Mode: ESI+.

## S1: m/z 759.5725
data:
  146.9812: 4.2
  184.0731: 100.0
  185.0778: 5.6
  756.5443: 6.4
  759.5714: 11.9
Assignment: A weak lead: PC 34:2, C42H80NO8P, [M+H]+. What was isolated is the M+1 isotope of that ion. Confidence 0.50. Elutes at 12.5 min.

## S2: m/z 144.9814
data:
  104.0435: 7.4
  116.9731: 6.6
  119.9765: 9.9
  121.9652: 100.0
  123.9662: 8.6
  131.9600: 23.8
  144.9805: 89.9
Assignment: Reads as inorganic or metal-containing ion. Confidence 0.80. Elutes at 12.5 min.

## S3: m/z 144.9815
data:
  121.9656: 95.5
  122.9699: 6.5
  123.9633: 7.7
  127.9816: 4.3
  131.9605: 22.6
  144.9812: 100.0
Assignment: Reads as inorganic or metal-containing ion. Confidence 0.80. Elutes at 12.5 min.

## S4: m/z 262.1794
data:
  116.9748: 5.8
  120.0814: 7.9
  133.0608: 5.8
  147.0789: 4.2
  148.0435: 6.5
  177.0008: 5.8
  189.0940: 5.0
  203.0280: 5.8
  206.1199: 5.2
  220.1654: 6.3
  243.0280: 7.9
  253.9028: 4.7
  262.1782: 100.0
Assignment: Best ion formula, uncertain: C16H24NO2+. Elutes at 12.6 min.

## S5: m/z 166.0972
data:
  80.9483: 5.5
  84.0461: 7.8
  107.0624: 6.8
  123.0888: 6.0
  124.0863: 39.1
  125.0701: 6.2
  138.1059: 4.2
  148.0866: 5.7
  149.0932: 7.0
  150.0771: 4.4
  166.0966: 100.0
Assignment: C8H12N3O+; most likely C8H11N3O as [M+H]+. No structure assigned. Confidence 0.73. Elutes at 12.6 min.
Peaks: 166.0966 = C8H12N3O+ precursor; 148.0866 = C8H10N3+; 125.0701 = C6H9N2O+; 124.0863 = C6H10N3+
Chance of each structure for C8H11N3O [M+H]+: CC(=O)Nc1cc(C)cc(N)n1 (in silico) 0.04; CC(=O)Nc1c(N)cccc1N (in silico) 0.03; CC(=O)Nc1nc(N)ccc1C (in silico) 0.03; none of these 0.90

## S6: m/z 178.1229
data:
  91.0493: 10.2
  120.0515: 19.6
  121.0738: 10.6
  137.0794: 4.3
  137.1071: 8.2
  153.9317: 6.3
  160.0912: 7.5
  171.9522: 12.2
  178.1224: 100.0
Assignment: Best ion formula, uncertain: C11H16NO+. A better scan would help confirm this. Elutes at 12.6 min.

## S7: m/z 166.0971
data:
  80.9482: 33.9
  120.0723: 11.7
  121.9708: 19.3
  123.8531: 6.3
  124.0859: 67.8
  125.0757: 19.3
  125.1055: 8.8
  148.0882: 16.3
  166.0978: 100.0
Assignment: Ion formula C8H12N3O+; adduct and structure open. A better scan would help confirm this. Elutes at 12.6 min.

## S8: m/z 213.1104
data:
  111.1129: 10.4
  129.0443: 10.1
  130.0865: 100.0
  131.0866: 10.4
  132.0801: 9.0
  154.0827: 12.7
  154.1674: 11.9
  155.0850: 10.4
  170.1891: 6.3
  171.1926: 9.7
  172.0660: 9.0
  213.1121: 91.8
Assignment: Low-mass fragments fit 132.0801 C9H10N+. Elutes at 12.7 min.

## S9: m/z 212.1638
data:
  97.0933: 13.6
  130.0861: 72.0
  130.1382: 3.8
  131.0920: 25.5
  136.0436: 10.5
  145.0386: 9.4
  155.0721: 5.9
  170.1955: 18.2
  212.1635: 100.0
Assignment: Ion formula C12H22NO2+; adduct and structure open. A better scan would help confirm this. Elutes at 12.7 min.

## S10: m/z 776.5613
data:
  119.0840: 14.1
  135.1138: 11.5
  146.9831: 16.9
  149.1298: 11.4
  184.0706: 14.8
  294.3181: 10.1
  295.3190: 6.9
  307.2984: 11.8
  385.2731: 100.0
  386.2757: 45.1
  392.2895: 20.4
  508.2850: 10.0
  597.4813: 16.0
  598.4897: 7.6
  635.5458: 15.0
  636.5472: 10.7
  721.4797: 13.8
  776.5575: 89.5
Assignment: Best ion formula, uncertain: C45H79NO7P+. The call may need more than this one scan. Confidence 0.65. Elutes at 12.8 min.
Peaks: 776.5575 = C45H79NO7P+ precursor; 636.5472 = C39H75NO3P+; 392.2895 = C20H43NO4P+; 385.2731 = C25H37O3+; 307.2984 = C21H39O+; 146.9831 = C4H4O4P+

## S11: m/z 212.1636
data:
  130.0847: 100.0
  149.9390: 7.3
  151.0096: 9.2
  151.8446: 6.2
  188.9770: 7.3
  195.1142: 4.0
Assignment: Best ion formula, uncertain: C12H22NO2+. A better scan would help confirm this. Some main peaks are unassigned, so the spectrum may be mixed. Elutes at 12.8 min.

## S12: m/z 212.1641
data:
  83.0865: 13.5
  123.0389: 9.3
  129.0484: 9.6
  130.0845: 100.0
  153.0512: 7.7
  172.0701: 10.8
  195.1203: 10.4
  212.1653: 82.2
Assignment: Best ion formula, uncertain: C12H22NO2+. A better scan would help confirm this. Elutes at 12.8 min.

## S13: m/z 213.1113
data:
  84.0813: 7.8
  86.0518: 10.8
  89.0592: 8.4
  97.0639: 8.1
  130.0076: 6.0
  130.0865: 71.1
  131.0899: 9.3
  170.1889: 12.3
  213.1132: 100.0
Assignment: Low-mass fragments fit 89.0592 C4H9O2+, 84.0813 C5H10N+. Elutes at 12.9 min.

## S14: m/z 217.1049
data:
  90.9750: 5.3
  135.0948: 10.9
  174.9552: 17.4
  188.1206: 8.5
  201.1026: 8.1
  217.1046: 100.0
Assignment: Reads as inorganic or metal-containing ion. A better scan would help confirm this. Confidence 0.78. Elutes at 12.9 min.

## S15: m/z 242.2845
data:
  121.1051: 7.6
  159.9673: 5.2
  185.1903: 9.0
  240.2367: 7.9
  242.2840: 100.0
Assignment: Ion formula C16H36N+; adduct and structure open. Elutes at 12.9 min.

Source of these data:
Organism: Mus musculus
Acquired on: Bruker impact HD (Q-TOF)
Preparation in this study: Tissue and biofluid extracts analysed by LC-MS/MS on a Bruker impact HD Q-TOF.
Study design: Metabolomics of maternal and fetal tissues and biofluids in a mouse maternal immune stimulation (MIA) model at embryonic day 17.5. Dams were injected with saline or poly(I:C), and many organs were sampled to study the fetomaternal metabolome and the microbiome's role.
Sample: time: embryonic day 17.5
Project: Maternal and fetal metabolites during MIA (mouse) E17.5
